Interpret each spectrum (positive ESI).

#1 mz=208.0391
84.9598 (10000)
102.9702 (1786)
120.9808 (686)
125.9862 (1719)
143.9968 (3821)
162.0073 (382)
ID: Likely calcium adduct ion: CaC7H10N3O2+. Elutes at 5.1 min.

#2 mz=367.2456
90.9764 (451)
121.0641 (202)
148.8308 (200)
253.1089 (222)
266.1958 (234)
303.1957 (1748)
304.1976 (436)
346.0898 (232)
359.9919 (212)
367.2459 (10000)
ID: Ion formula C19H36NaO5+; adduct and structure open. Another ion of the same compound would help confirm this. Elutes at 5.1 min.

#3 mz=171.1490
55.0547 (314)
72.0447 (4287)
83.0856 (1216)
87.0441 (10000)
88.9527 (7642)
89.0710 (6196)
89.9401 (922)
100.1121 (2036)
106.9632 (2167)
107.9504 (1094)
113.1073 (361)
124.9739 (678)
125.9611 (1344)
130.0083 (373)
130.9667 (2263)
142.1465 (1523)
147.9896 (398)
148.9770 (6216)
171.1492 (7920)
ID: C9H19N2O+; most likely C9H18N2O as [M+H]+. No structure assigned. Some main peaks are unassigned, so the spectrum may be mixed. Elutes at 5.1 min.

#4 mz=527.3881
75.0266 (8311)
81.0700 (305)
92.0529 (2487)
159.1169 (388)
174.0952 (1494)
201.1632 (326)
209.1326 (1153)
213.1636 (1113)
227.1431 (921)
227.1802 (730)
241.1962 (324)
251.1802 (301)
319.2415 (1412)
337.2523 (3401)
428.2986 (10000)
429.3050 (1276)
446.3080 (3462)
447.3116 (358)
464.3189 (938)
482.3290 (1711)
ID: C29H55N2O4S+; most likely C29H51NO4S as [M+NH4]+. No structure assigned. Class: Steroids and steroid derivatives. Elutes at 5.1 min.
Peak formulas, by exact mass: 75.0266 C3H7S+; 92.0529 C3H10NS+; 174.0952 C8H16NOS+; 213.1636 C16H21+; 227.1431 C16H19O+; 227.1802 C17H23+; 319.2415 C16H35N2O2S+; 337.2523 C16H37N2O3S+; 428.2986 C27H42NOS+; 429.3050 C24H45O4S+; 446.3080 C27H44NO2S+; 464.3189 C27H46NO3S+; 482.3290 C27H48NO4S+

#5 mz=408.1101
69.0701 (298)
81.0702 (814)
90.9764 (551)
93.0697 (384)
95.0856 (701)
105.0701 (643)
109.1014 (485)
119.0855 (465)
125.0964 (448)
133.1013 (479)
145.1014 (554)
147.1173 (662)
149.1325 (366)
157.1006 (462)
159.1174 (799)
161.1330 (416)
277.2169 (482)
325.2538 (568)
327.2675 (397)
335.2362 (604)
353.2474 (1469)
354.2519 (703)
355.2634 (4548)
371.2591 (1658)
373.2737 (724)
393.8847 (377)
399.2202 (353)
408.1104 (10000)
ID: Ion formula C18H19N5NaO3S+; adduct and structure open. Another ion of the same compound would help confirm this. Elutes at 5.1 min.

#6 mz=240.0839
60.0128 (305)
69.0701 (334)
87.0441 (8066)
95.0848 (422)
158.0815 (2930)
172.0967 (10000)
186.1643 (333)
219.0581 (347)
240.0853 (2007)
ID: Best ion formula, uncertain: C9H15NNaO5+. Another ion of the same compound would help confirm this. Elutes at 5.2 min.
Peak formulas, by exact mass: 87.0441 C4H7O2+; 95.0848 C7H11+; 158.0815 C7H12NO3+; 172.0967 C8H14NO3+; 240.0853 C9H15NNaO5+ precursor

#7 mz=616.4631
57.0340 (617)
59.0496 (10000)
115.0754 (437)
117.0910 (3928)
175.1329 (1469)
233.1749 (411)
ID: Likely PPG (10), CC(O)COC(C)COC(C)COC(C)COC(C)COC(C)COC(C)COC(C)COC(C)COC(C)CO (C30H62O11, [M+NH4]+). Class: Organooxygen compounds. Elutes at 5.2 min.
Structure candidates for C30H62O11 [M+NH4]+, most likely first: PPG (10), CC(O)COC(C)COC(C)COC(C)COC(C)COC(C)COC(C)COC(C)COC(C)COC(C)CO, p=81%; CC(O)COC(C)COC(C)COC(C)COC(C)COCC(C)OCC(C)OCC(C)OCC(C)OCC(C)O, p=6%; none of these, p=13%
Peak formulas, by exact mass: 57.0340 C3H5O+; 59.0496 C3H7O+; 115.0754 C6H11O2+; 117.0910 C6H13O2+; 175.1329 C9H19O3+; 233.1749 C12H25O4+

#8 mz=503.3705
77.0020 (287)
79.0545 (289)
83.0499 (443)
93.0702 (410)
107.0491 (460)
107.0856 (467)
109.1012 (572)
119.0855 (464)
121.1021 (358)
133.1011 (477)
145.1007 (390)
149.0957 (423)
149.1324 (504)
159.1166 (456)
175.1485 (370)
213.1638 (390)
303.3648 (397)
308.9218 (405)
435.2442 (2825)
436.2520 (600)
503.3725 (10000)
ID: Best ion formula, uncertain: C29H52NaO5+. Another ion of the same compound would help confirm this. Elutes at 5.2 min.
Peak formulas, by exact mass: 79.0545 C6H7+; 83.0499 C5H7O+; 93.0702 C7H9+; 107.0491 C7H7O+; 107.0856 C8H11+; 109.1012 C8H13+; 119.0855 C9H11+; 121.1021 C9H13+; 133.1011 C10H13+; 145.1007 C11H13+; 149.0957 C10H13O+; 149.1324 C11H17+; 159.1166 C12H15+; 175.1485 C13H19+; 213.1638 C16H21+; 503.3725 C29H52NaO5+ precursor

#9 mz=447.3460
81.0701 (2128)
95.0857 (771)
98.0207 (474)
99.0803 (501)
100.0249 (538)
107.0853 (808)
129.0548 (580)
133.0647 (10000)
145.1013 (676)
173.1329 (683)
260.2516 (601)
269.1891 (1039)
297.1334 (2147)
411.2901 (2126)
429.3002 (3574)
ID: Best ion formula, uncertain: C28H47O4+. Elutes at 5.3 min.
Structure candidates for C28H46O4 [M+H]+, most likely first: ergosta-7,22-diene-3beta,5alpha,6beta,9alpha-tetrol, CC(C)C(C)C=CC(C)C1CCC2C3=CC(O)C4(O)CC(O)CCC4(C)C3(O)CCC21C, p=10%; none of these, p=90%
Peak formulas, by exact mass: 81.0701 C6H9+; 95.0857 C7H11+; 99.0803 C6H11O+; 107.0853 C8H11+; 129.0548 C6H9O3+; 133.0647 C9H9O+; 145.1013 C11H13+; 173.1329 C13H17+

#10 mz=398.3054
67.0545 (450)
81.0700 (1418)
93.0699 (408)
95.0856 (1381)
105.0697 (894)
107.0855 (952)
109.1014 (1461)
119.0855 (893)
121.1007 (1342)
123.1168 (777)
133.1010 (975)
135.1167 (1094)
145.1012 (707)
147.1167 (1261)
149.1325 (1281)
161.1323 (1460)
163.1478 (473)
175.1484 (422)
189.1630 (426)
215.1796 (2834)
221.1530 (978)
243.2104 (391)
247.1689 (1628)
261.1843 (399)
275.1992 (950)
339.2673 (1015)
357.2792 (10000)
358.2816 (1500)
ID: Best ion formula, uncertain: C26H40NO2+. Elutes at 5.3 min.
Structure candidates for C26H43NO4 [M+H-2H2O]+, most likely first: CC(=O)NC1CC2CC(O)CCC2(C)C2CCC3(C)C(C(C)CCC(=O)O)CCC3C12, p=10%; CC(=O)NC1CCC2(C)C(C1)CC(O)C1C2CCC2(C)C(C(C)CCC(=O)O)CCC12 (in silico), p=7%; none of these, p=83%
Peak formulas, by exact mass: 67.0545 C5H7+; 81.0700 C6H9+; 93.0699 C7H9+; 95.0856 C7H11+; 105.0697 C8H9+; 107.0855 C8H11+; 109.1014 C8H13+; 119.0855 C9H11+; 121.1007 C9H13+; 123.1168 C9H15+; 133.1010 C10H13+; 135.1167 C10H15+; 145.1012 C11H13+; 147.1167 C11H15+; 149.1325 C11H17+; 161.1323 C12H17+; 163.1478 C12H19+; 175.1484 C13H19+; 189.1630 C14H21+; 215.1796 C16H23+; 221.1530 C14H21O2+; 247.1689 C16H23O2+; 339.2673 C24H35O+; 357.2792 C24H37O2+

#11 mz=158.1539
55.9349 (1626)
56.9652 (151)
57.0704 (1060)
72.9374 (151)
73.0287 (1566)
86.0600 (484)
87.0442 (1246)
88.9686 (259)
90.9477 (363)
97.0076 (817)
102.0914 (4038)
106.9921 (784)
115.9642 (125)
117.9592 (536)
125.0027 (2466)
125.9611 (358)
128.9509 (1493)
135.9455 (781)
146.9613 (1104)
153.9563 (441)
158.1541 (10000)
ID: C9H20NO+; most likely C9H19NO as [M+H]+. No structure assigned. Elutes at 5.3 min.

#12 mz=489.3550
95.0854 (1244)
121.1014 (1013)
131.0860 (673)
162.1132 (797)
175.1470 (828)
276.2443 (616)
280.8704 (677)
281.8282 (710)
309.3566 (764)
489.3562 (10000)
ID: Best ion formula, uncertain: C30H49O5+. A better scan would help confirm this. Elutes at 5.3 min.

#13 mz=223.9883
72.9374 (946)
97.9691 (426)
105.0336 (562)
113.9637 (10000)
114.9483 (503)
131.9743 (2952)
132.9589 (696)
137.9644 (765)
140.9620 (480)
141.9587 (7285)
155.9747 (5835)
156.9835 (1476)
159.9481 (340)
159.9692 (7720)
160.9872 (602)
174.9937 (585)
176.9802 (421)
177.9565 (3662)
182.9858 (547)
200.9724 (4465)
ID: Reads as inorganic or metal-containing ion. Elutes at 5.3 min.

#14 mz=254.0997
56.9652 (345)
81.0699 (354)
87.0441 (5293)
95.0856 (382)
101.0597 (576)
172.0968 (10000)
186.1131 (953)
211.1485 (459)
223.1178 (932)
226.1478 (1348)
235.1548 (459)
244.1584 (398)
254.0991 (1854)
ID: Tentatively 2-[acetyl(2-acetyloxyethyl)amino]ethyl acetate, CC(=O)OCCN(CCOC(C)=O)C(C)=O (C10H17NO5, [M+Na]+). Elutes at 5.4 min.
Structure candidates for C10H17NO5 [M+Na]+, most likely first: 2-[acetyl(2-acetyloxyethyl)amino]ethyl acetate, CC(=O)OCCN(CCOC(C)=O)C(C)=O, p=62%; none of these, p=38%
Peak formulas, by exact mass: 87.0441 C4H7O2+; 101.0597 C5H9O2+; 172.0968 C8H14NO3+; 186.1131 C9H16NO3+; 254.0991 C10H17NNaO5+ precursor

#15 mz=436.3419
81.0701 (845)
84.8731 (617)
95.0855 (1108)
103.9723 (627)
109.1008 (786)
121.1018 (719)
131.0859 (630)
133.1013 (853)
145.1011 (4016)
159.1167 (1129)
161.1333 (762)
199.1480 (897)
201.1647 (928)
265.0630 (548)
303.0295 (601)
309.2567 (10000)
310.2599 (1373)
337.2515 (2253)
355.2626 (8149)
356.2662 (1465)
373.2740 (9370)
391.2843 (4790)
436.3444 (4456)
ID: C26H46NO4+; most likely C26H42O4 as [M+NH4]+. No structure assigned. Class: Steroids and steroid derivatives. Elutes at 5.4 min.
Structure candidates for C26H42O4 [M+NH4]+, most likely first: CCOC(=O)CCC(C)C1CCC2C3CCC4CC(O)CCC4(C)C3CC(=O)C12C (in silico), p=13%; COC(=O)CCC(C)C1CCC2C3CCC4CC(OC)CCC4(C)C3CC(=O)C12C, p=6%; none of these, p=81%
Peak formulas, by exact mass: 81.0701 C6H9+; 95.0855 C7H11+; 109.1008 C8H13+; 121.1018 C9H13+; 131.0859 C10H11+; 133.1013 C10H13+; 145.1011 C11H13+; 159.1167 C12H15+; 161.1333 C12H17+; 199.1480 C15H19+; 201.1647 C15H21+; 309.2567 C23H33+; 337.2515 C24H33O+; 355.2626 C24H35O2+; 373.2740 C24H37O3+; 391.2843 C24H39O4+; 436.3444 C26H46NO4+ precursor

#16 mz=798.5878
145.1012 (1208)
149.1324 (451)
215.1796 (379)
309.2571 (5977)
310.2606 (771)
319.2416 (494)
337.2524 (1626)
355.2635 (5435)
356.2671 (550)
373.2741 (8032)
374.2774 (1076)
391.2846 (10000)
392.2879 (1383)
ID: Likely 12-Ketolithocholic acid, CC(CCC(=O)O)C1CCC2C3CCC4CC(O)CCC4(C)C3CC(=O)C12C or a close isomer (C24H38O4, [2M+NH4]+). Class: Steroids and steroid derivatives. Another ion of the same compound would help confirm this. Elutes at 5.4 min.
Peak formulas, by exact mass: 145.1012 C11H13+; 149.1324 C11H17+; 309.2571 C23H33+; 319.2416 C24H31+; 337.2524 C24H33O+; 355.2635 C24H35O2+; 373.2741 C24H37O3+; 391.2846 C24H39O4+

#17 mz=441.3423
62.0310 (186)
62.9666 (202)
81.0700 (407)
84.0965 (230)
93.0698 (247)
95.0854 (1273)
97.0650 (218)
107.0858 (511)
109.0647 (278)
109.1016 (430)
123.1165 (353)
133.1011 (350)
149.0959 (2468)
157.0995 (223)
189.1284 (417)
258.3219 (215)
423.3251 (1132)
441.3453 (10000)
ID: Small ions: 149.0959 C10H13O+, 133.1011 C10H13+, 123.1165 C9H15+, 109.1016 C8H13+, 109.0647 C7H9O+, 107.0858 C8H11+, 97.0650 C6H9O+, 95.0854 C7H11+, 93.0698 C7H9+, 81.0700 C6H9+. Elutes at 5.5 min.

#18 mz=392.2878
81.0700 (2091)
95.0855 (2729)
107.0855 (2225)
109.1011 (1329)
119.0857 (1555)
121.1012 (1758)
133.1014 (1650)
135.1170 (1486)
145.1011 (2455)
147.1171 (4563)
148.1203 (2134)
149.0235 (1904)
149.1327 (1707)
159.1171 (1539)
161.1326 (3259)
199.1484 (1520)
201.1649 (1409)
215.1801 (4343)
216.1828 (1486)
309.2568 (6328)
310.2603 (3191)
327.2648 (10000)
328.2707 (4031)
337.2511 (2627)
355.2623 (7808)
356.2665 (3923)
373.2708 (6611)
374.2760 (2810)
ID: Ion formula C24H39O4+; adduct and structure open. Class: Steroids and steroid derivatives. The selected precursor is its M+1 isotope peak. Elutes at 5.5 min.

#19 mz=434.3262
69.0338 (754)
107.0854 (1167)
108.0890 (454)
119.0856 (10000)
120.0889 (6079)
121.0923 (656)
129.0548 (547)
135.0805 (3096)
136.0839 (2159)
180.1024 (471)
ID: Small ions: 135.0805 C9H11O+, 129.0548 C6H9O3+, 119.0856 C9H11+, 107.0854 C8H11+, 69.0338 C4H5O+. Elutes at 5.5 min.

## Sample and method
Organism or sample type: Mus musculus
Mass spectrometer: Q Exactive
Preparation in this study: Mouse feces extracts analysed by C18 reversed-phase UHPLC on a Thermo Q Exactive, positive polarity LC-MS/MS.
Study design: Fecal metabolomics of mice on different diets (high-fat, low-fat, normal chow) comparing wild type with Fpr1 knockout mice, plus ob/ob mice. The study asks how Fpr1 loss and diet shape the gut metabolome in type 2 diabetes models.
Material: feces
Genotype: Fpr1 knockout
Medium: high-fat diet
Dataset: SEED - Fpr1
Keywords: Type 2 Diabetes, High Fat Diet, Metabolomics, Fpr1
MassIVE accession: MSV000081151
